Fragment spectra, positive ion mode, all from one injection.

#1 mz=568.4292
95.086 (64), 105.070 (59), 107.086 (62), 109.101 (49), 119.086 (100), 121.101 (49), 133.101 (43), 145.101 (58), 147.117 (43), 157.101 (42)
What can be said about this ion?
Fragments with one fitting formula: 145.101 C11H13+, 133.101 C10H13+, 121.101 C9H13+, 119.086 C9H11+, 109.101 C8H13+, 107.086 C8H11+, 105.070 C8H9+, 95.086 C7H11+. Formula: undetermined. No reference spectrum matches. It comes off at 5.8 min.

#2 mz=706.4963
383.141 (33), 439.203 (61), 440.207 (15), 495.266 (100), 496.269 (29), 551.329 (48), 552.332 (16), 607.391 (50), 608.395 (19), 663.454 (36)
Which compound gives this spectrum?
Ranked ion formulas (unconfirmed): C37H74NO7P2+ 0.11. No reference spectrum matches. It comes off at 6.0 min.

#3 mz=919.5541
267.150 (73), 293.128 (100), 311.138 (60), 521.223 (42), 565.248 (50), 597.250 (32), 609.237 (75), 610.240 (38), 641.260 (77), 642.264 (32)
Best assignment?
Likely formula C55H74N4O8 ([M+H]+, ion C55H75N4O8+). This scan alone may not settle the call. It comes off at 5.9 min.

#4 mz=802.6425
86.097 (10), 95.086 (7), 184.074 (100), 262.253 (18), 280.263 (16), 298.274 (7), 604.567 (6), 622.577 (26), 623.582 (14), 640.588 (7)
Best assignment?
Mass differences fit C6H12O6 to 622.577. Fragments with one fitting formula: 95.086 C7H11+, 86.097 C5H12N+. Formula: undetermined. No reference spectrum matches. It comes off at 5.6 min.

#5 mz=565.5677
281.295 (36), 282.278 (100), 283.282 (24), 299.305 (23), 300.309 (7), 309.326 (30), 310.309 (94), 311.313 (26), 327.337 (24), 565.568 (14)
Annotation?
Likely N-[2-(hexadecanoylamino)ethyl]octadecanamide, CCCCCCCCCCCCCCCCCC(=O)NCCNC(=O)CCCCCCCCCCCCCCC or a close isomer (C36H72N2O2, [M+H]+). Class: Fatty Acyls. It comes off at 5.7 min.
Possible structures for C36H72N2O2 [M+H]+ (probability): N-[2-(hexadecanoylamino)ethyl]octadecanamide, CCCCCCCCCCCCCCCCCC(=O)NCCNC(=O)CCCCCCCCCCCCCCC: 0.73; something else: 0.27

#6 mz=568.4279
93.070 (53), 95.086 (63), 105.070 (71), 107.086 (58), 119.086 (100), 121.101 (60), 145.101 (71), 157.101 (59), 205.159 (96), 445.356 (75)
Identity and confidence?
Fragments with one fitting formula: 157.101 C12H13+, 145.101 C11H13+, 121.101 C9H13+, 119.086 C9H11+, 107.086 C8H11+, 105.070 C8H9+, 95.086 C7H11+, 93.070 C7H9+. Formula: undetermined. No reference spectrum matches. It comes off at 5.9 min.

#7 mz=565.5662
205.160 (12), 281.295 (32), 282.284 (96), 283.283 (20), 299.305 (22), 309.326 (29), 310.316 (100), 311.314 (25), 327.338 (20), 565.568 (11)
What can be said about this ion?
Ion formula C36H73N2O2+; adduct and structure open. This scan alone may not settle the call. Some main peaks are unassigned, so the spectrum may be mixed. It comes off at 5.8 min.

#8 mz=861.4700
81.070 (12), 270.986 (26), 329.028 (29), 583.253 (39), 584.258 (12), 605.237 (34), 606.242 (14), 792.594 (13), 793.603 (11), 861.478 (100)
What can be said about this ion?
Fragments with one fitting formula: 81.070 C6H9+. Formula: undetermined. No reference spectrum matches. It comes off at 5.5 min.

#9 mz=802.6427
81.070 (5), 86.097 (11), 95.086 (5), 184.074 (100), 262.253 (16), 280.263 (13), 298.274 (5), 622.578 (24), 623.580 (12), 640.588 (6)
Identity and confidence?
Mass differences fit C6H12O6 to 622.578. Fragments with one fitting formula: 86.097 C5H12N+, 81.070 C6H9+. Formula: undetermined. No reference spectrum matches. It comes off at 5.5 min.

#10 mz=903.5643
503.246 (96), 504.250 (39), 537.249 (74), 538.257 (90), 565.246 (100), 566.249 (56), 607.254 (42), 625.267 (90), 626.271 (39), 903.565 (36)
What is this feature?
Tentatively C=Cc1c(C)c2cc3nc(c4c5nc(cc6[nH]c(cc1[nH]2)c(C)c6CC)C(C)=C5C(=O)OC4(O)C(=O)OC)C(CCC(=O)OCC=C(C)CCCC(C)CCCC(C)CCCC(C)C)C3C or a related isomer (C55H74N4O7, [M+H]+). Class: Tetrapyrroles and derivatives. This scan alone may not settle the call. It comes off at 6.0 min.
Possible structures for C55H74N4O7 [M+H]+ (probability): C=Cc1c(C)c2cc3nc(c4c5nc(cc6[nH]c(cc1[nH]2)c(C)c6CC)C(C)=C5C(=O)OC4(O)C(=O)OC)C(CCC(=O)OCC=C(C)CCCC(C)CCCC(C)CCCC(C)C)C3C: 0.55; something else: 0.45

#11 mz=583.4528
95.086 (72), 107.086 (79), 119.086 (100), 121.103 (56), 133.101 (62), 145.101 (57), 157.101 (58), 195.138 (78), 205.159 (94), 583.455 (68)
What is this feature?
Fragments with one fitting formula: 157.101 C12H13+, 145.101 C11H13+, 133.101 C10H13+, 119.086 C9H11+, 107.086 C8H11+, 95.086 C7H11+. Formula: undetermined. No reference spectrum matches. It comes off at 5.7 min.

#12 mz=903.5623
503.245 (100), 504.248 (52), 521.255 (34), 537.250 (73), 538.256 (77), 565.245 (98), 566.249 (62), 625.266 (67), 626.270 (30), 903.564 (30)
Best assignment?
Likely formula C55H74N4O7 ([M+H]+, ion C55H75N4O7+). Class: Tetrapyrroles and derivatives. It comes off at 5.9 min.
Possible structures for C55H74N4O7 [M+H]+ (probability): C=Cc1c(C)c2cc3nc(c4c5nc(cc6[nH]c(cc1[nH]2)c(C)c6CC)C(C)=C5C(=O)OC4(O)C(=O)OC)C(CCC(=O)OCC=C(C)CCCC(C)CCCC(C)CCCC(C)C)C3C: 0.35; something else: 0.65

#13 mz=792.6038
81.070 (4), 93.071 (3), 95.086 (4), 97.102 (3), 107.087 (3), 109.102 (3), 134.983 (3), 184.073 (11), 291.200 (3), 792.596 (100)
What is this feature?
Fragments with one fitting formula: 97.102 C7H13+, 95.086 C7H11+, 93.071 C7H9+, 81.070 C6H9+. Formula: undetermined. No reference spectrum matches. It comes off at 5.6 min.

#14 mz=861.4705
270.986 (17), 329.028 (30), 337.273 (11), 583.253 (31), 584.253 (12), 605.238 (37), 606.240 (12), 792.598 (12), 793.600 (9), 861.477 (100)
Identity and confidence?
Formula: undetermined. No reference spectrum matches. It comes off at 5.4 min.

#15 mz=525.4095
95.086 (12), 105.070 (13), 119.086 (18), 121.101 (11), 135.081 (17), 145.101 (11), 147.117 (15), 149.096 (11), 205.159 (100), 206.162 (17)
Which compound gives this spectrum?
Fragments with one fitting formula: 149.096 C10H13O+, 147.117 C11H15+, 145.101 C11H13+, 121.101 C9H13+, 119.086 C9H11+, 105.070 C8H9+, 95.086 C7H11+. Ranked ion formulas (unconfirmed): C38H53O+ 0.61. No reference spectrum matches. It comes off at 5.9 min.

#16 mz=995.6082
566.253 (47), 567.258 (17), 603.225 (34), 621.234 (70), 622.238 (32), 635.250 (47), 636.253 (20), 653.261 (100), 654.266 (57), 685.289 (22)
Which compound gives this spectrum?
Formula: undetermined. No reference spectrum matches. It comes off at 5.9 min.

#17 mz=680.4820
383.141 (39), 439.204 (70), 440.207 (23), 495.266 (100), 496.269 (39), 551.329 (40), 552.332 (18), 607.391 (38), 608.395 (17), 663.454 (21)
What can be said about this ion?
Mass differences fit NH3 to 663.454. Assigned ions: 495.266 C30H40O4P+, 439.204 C26H32O4P+. Likely Tris(2,4-di-tert-butylphenyl)phosphate, CC(C)(C)c1ccc(OP(=O)(Oc2ccc(C(C)(C)C)cc2C(C)(C)C)Oc2ccc(C(C)(C)C)cc2C(C)(C)C)c(C(C)(C)C)c1 (C42H63O4P, [M+NH4]+). Class: Organic phosphoric acids and derivatives. It comes off at 5.9 min.
Possible structures for C42H63O4P [M+NH4]+ (probability): Tris(2,4-di-tert-butylphenyl)phosphate, CC(C)(C)c1ccc(OP(=O)(Oc2ccc(C(C)(C)C)cc2C(C)(C)C)Oc2ccc(C(C)(C)C)cc2C(C)(C)C)c(C(C)(C)C)c1: 0.86; something else: 0.14

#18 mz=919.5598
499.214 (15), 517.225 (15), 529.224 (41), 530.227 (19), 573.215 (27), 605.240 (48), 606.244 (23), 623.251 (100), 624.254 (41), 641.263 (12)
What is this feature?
Formula: undetermined. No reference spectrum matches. It comes off at 5.6 min.

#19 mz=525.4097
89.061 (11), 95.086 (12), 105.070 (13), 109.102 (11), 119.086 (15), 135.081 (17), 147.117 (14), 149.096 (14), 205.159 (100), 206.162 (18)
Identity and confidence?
Fragments with one fitting formula: 147.117 C11H15+, 119.086 C9H11+, 105.070 C8H9+, 95.086 C7H11+, 89.061 C4H9O2+. Formula: undetermined. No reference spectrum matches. It comes off at 6.0 min.

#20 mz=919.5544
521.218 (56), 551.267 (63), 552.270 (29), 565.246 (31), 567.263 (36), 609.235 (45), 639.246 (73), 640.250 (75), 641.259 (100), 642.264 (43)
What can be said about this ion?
Tentative composition C55H75N4O8+. It comes off at 6.0 min.

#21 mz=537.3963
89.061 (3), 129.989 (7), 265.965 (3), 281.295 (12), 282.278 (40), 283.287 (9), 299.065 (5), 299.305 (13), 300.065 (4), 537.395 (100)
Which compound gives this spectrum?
Tentative composition C30H58NaO4S+. This scan alone may not settle the call. It comes off at 5.4 min.

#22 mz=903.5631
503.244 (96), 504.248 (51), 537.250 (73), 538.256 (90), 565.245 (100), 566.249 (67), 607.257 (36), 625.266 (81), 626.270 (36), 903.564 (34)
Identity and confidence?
Tentative composition C55H75N4O7+. This scan alone may not settle the call. It comes off at 5.8 min.
Possible structures for C55H74N4O7 [M+H]+ (probability): C=Cc1c(C)c2cc3nc(c4c5nc(cc6[nH]c(cc1[nH]2)c(C)c6CC)C(C)=C5C(=O)OC4(O)C(=O)OC)C(CCC(=O)OCC=C(C)CCCC(C)CCCC(C)CCCC(C)C)C3C: 0.10; something else: 0.90

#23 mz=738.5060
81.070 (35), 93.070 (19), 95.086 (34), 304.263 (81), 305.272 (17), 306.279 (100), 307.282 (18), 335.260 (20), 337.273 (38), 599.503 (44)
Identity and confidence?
Likely the lipid PE 34:2 (C39H74NO8P, [M+Na]+). Another ion of the same compound would help confirm this. It comes off at 5.6 min.

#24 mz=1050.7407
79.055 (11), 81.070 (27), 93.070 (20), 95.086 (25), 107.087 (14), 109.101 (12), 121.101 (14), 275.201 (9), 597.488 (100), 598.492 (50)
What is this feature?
Fragments with one fitting formula: 121.101 C9H13+, 109.101 C8H13+, 95.086 C7H11+, 93.070 C7H9+, 81.070 C6H9+, 79.055 C6H7+. Formula: undetermined. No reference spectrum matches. It comes off at 5.9 min.

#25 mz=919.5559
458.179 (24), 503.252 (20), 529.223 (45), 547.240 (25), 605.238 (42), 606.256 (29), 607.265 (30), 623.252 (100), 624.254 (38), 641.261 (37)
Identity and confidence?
Formula: undetermined. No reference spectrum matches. It comes off at 5.7 min.

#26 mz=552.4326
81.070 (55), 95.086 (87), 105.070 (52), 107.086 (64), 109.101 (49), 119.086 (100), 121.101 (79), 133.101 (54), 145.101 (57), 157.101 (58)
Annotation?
Fragments with one fitting formula: 157.101 C12H13+, 145.101 C11H13+, 133.101 C10H13+, 121.101 C9H13+, 119.086 C9H11+, 107.086 C8H11+, 95.086 C7H11+, 81.070 C6H9+. Formula: undetermined. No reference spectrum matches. It comes off at 5.9 min.

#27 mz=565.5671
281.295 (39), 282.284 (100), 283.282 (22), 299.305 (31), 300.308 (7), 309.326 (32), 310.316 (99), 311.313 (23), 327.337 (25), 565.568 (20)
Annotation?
Ion formula C36H73N2O2+; adduct and structure open. This scan alone may not settle the call. Some main peaks are unassigned, so the spectrum may be mixed. It comes off at 5.9 min.

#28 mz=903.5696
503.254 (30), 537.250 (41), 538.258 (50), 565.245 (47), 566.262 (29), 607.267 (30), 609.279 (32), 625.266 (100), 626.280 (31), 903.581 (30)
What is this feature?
Tentative composition C55H75N4O7+. This scan alone may not settle the call. It comes off at 5.6 min.
Possible structures for C55H74N4O7 [M+H]+ (probability): C=Cc1c(C)c2cc3nc(c4c5nc(cc6[nH]c(cc1[nH]2)c(C)c6CC)C(C)=C5C(=O)OC4(O)C(=O)OC)C(CCC(=O)OCC=C(C)CCCC(C)CCCC(C)CCCC(C)C)C3C: 0.07; CCC1=C(C)C2=NC1=CC1=C(C)C3=C(O)C(O)(C(=O)OC)C(=C4NC(=CC5=NC(=C2)C(C(C)=O)=C5C)C(C)C4CCC(=O)OCC=C(C)CCCC(C)CCCC(C)CCCC(C)C)C3=N1: 0.04; something else: 0.89

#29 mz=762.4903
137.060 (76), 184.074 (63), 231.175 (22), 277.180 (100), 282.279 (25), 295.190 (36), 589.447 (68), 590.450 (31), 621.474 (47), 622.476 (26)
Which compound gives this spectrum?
Mass differences fit C2H8NO4P to 621.474. Formula: undetermined. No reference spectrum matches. It comes off at 5.4 min.

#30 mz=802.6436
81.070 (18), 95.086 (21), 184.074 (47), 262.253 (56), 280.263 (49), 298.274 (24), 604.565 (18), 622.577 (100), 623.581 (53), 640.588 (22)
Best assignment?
Mass differences fit C6H10O5 to 640.588, C6H12O6 to 622.577. Fragments with one fitting formula: 95.086 C7H11+, 81.070 C6H9+. Formula: undetermined. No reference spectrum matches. It comes off at 5.4 min.

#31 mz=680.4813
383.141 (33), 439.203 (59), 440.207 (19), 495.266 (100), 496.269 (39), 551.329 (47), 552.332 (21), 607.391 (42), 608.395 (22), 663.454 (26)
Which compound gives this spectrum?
Mass differences fit NH3 to 663.454. Fragment formulas: 607.391 C38H56O4P+, 551.329 C34H48O4P+, 495.266 C30H40O4P+, 439.203 C26H32O4P+. Likely Tris(2,4-di-tert-butylphenyl)phosphate, CC(C)(C)c1ccc(OP(=O)(Oc2ccc(C(C)(C)C)cc2C(C)(C)C)Oc2ccc(C(C)(C)C)cc2C(C)(C)C)c(C(C)(C)C)c1 (C42H63O4P, [M+NH4]+). Class: Organic phosphoric acids and derivatives. It comes off at 6.0 min.
Possible structures for C42H63O4P [M+NH4]+ (probability): Tris(2,4-di-tert-butylphenyl)phosphate, CC(C)(C)c1ccc(OP(=O)(Oc2ccc(C(C)(C)C)cc2C(C)(C)C)Oc2ccc(C(C)(C)C)cc2C(C)(C)C)c(C(C)(C)C)c1: 0.86; something else: 0.14

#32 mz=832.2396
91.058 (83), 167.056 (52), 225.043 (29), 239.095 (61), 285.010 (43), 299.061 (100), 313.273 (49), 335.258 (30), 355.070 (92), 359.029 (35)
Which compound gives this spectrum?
Reads as siloxane background ion. It comes off at 5.8 min.

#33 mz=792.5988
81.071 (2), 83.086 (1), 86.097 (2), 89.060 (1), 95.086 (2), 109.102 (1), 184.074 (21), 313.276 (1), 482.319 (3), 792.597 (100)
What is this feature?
Fragments with one fitting formula: 95.086 C7H11+, 86.097 C5H12N+, 81.071 C6H9+. Formula: undetermined. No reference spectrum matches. It comes off at 5.4 min.

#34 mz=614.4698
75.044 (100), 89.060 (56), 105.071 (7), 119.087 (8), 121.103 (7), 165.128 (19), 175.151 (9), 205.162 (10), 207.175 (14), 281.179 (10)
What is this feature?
Fragments with one fitting formula: 89.060 C4H9O2+, 75.044 C3H7O2+. Commonly read as 89.060 (polyethylene glycol unit), though other structures fit. Formula: undetermined. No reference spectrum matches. It comes off at 5.9 min.

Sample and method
Source: Zea mays with Bacillus subtilis
Instrument: Q-Exactive
Preparation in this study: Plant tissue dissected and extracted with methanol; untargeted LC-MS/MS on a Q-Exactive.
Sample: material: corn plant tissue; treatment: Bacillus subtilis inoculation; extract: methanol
Project: Corn-Bacillus Interaction V
